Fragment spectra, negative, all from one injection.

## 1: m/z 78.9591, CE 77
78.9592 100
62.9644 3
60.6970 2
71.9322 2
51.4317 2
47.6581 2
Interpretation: Ion formula probably CClO2-. A better scan would help confirm this. It comes off at 769 s.

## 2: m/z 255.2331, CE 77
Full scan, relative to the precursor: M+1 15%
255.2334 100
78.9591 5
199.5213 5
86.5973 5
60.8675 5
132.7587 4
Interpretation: The ion is C16H31O2-. A better scan would help confirm this. It comes off at 769 s.

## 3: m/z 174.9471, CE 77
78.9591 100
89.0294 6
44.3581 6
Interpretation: Ion formula probably CH4O6PS-. A better scan would help confirm this. It comes off at 766 s.
Peak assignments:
78.9591 O3P- (loss of CH4O3S)

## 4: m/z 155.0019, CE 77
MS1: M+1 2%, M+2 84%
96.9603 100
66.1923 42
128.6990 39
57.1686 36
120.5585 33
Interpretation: The ion is C3H7O5S-. A better scan would help confirm this. It comes off at 767 s.

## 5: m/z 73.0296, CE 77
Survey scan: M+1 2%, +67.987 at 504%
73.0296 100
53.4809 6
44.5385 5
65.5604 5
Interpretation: The ion is C3H5O2-. A better scan would help confirm this. It comes off at 768 s.

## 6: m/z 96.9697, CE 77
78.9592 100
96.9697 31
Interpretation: The ion is CH2ClO3-. A better scan would help confirm this. It comes off at 767 s.
Peak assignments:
96.9697 CH2ClO3- precursor
78.9592 CClO2- (loss of H2O)
Possible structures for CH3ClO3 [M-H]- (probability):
chloromethanetriol, OC(O)(O)Cl: 0.22
none of these: 0.78

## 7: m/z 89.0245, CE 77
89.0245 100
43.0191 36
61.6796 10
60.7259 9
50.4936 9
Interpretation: The ion is C3H5O3-. A better scan would help confirm this. It comes off at 765 s.
Peak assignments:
89.0245 C3H5O3- precursor
43.0191 C2H3O- (loss of CH2O2)

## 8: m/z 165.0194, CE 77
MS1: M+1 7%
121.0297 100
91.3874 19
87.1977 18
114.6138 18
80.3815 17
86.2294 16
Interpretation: Ion C8H5O4-, likely [M-H]- of C8H6O4; structure open. A better scan would help confirm this. It comes off at 766 s.
Peak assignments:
121.0297 C7H5O2- (loss of CO2)

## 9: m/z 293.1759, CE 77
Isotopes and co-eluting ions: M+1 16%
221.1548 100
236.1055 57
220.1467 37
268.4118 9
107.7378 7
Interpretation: Ion C17H25O4-, likely [M-H]- of C17H26O4; structure open. It comes off at 766 s.
Peak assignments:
236.1055 C13H16O4-•
221.1548 C14H21O2- (loss of C3H4O2)
220.1467 C14H20O2-•
Possible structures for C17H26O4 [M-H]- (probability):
CC(C)(C)C1=CC(O)(CCC(=O)O)C=C(C(C)(C)C)C1=O: 0.37
CCOC(=O)C1=CC(O)(C(C)(C)C)C(=O)C(C(C)(C)C)=C1: 0.04
(3,5-ditert-butyl-4-hydroxyphenyl) 3-hydroxypropanoate, CC(C)(C)c1cc(OC(=O)CCO)cc(C(C)(C)C)c1O: 0.04
none of these: 0.55

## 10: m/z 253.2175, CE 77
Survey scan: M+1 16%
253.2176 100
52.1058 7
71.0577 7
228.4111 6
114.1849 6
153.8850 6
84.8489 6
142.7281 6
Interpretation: The ion is C16H29O2-. A better scan would help confirm this. It comes off at 769 s.

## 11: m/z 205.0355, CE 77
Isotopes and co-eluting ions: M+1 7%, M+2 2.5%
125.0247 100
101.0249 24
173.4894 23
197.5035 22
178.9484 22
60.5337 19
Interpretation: Ion C7H9O7-, likely [M-H]- of C7H10O7; structure open. It comes off at 766 s.
Peak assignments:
125.0247 C6H5O3- (loss of CH4O4)
101.0249 C4H5O3-
Possible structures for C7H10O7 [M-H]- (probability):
Homocitric acid, O=C(O)CCC(O)(CC(=O)O)C(=O)O: 0.37
2-methylcitrate, CC(C(=O)O)C(O)(CC(=O)O)C(=O)O: 0.15
3-(carboxymethyl)-3-hydroxypentanedioic acid, O=C(O)CC(O)(CC(=O)O)CC(=O)O: 0.14
none of these: 0.34

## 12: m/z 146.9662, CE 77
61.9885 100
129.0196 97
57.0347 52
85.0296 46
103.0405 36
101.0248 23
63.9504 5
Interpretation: No confident formula. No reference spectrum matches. The spectrum may be mixed. It comes off at 769 s.

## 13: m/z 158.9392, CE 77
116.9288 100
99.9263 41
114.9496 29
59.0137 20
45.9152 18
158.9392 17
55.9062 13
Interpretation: Reads as metal adduct ion. It comes off at 764 s.

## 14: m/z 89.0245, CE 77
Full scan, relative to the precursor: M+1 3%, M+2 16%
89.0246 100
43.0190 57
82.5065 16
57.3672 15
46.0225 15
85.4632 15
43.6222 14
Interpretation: The ion is C3H5O3-. A better scan would help confirm this. It comes off at 769 s.

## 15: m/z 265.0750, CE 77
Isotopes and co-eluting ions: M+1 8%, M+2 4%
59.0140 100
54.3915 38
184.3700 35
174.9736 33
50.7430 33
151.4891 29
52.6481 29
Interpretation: Ion formula probably C10H17O6S-. A better scan would help confirm this. Some main peaks are unassigned, so the spectrum may be mixed. It comes off at 768 s.

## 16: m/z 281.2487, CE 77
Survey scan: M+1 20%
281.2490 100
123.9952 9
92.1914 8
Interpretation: The ion is C18H33O2-. A better scan would help confirm this. It comes off at 768 s.

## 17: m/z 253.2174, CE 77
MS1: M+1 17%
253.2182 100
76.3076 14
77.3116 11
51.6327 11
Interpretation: The ion is C16H29O2-. A better scan would help confirm this. It comes off at 766 s.

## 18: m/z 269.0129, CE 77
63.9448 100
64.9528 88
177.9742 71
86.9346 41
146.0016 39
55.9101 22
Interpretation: Reads as inorganic or metal-containing ion. It comes off at 769 s.

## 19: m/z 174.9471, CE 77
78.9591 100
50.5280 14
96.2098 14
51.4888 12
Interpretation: Ion formula probably CH4O6PS-. A better scan would help confirm this. It comes off at 770 s.
Peak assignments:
78.9591 O3P- (loss of CH4O3S)

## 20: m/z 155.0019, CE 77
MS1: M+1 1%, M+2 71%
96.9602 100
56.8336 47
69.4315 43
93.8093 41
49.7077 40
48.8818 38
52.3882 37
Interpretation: The ion is C3H7O5S-. A better scan would help confirm this. Some main peaks are unassigned, so the spectrum may be mixed. It comes off at 771 s.

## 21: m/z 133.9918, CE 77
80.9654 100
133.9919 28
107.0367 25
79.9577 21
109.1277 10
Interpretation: Likely 2-cyanoethanesulfonic acid, N#CCCS(=O)(=O)O (C3H5NO3S, [M-H]-). Likely class: Organic sulfonic acids and derivatives. The spectrum may be mixed. It comes off at 763 s.
Peak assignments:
133.9919 C3H4NO3S- precursor
80.9654 HO3S- (loss of C3H3N)
Possible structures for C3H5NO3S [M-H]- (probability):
2-cyanoethanesulfonic acid, N#CCCS(=O)(=O)O: 0.77
none of these: 0.23

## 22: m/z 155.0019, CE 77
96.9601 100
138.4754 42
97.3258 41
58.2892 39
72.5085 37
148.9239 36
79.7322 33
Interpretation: Ion C3H7O5S-, likely [M-H]- of C3H8O5S; structure open. Some main peaks are unassigned, so the spectrum may be mixed. It comes off at 763 s.

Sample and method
Organism: Escherichia coli
Mass spectrometer: Thermo Orbitrap Exploris 240
Strain: clinical isolate
Time: 0 h
Treatment: untreated growth control
Material: bacterial cell pellet
Study: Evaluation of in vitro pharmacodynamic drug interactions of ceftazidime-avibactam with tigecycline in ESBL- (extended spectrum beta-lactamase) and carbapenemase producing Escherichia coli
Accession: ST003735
